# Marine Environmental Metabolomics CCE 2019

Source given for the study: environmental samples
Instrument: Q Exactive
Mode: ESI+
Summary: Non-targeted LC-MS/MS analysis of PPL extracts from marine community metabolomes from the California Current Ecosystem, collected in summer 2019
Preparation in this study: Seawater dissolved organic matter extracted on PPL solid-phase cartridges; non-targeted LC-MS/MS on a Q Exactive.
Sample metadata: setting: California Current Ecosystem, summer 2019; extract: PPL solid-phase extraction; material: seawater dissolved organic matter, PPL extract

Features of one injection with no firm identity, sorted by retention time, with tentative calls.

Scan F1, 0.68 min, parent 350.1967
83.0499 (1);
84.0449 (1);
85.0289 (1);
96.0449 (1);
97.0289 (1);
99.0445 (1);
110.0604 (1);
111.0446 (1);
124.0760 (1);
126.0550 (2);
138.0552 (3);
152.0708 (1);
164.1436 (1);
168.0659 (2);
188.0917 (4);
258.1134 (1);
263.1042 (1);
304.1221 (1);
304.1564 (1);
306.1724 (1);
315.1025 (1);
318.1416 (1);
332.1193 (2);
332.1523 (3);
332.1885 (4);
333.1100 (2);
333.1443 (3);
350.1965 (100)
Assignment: C19H28NO5+; most likely C19H27NO5 as [M+H]+. No structure assigned. A better scan would help confirm this.
Peak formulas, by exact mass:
  83.0499 C5H7O+
  84.0449 C4H6NO+
  85.0289 C4H5O2+
  96.0449 C5H6NO+
  97.0289 C5H5O2+
  99.0445 C5H7O2+
  110.0604 C6H8NO+
  111.0446 C6H7O2+
  124.0760 C7H10NO+
  126.0550 C6H8NO2+
  138.0552 C7H8NO2+
  152.0708 C8H10NO2+
  164.1436 C11H18N+
  168.0659 C8H10NO3+
  188.0917 C8H14NO4+
  304.1564 C17H22NO4+ loss of C2H6O
  350.1965 C19H28NO5+ precursor

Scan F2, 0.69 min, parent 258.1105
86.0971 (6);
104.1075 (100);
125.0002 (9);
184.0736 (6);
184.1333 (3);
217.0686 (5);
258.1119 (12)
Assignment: By mass alone: 104.1075 C5H14NO+, 86.0971 C5H12N+. Formula candidates: C8H21NO6P+, score 0.34; C10H21KNO4+, score 0.23. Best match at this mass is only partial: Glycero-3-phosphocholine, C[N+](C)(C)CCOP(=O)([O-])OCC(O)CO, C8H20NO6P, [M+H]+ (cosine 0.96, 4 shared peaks).

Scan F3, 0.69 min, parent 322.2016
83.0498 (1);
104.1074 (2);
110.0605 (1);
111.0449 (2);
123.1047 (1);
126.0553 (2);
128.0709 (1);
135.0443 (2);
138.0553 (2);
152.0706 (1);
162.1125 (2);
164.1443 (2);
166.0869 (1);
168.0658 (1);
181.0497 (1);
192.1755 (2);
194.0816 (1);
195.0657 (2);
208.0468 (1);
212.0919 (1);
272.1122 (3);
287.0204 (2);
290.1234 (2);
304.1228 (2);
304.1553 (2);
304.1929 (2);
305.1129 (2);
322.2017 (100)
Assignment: Ion formula C18H28NO4+; adduct and structure open. A better scan would help confirm this.
Peak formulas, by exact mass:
  83.0498 C5H7O+
  104.1074 C5H14NO+
  110.0605 C6H8NO+
  111.0449 C6H7O2+
  126.0553 C6H8NO2+
  128.0709 C6H10NO2+
  135.0443 C8H7O2+
  138.0553 C7H8NO2+
  152.0706 C8H10NO2+
  162.1125 C7H16NO3+
  164.1443 C11H18N+
  166.0869 C9H12NO2+
  168.0658 C8H10NO3+
  181.0497 C9H9O4+
  192.1755 C13H22N+
  194.0816 C10H12NO3+
  195.0657 C10H11O4+
  212.0919 C10H14NO4+
  304.1929 C18H26NO3+ loss of H2O
  322.2017 C18H28NO4+ precursor
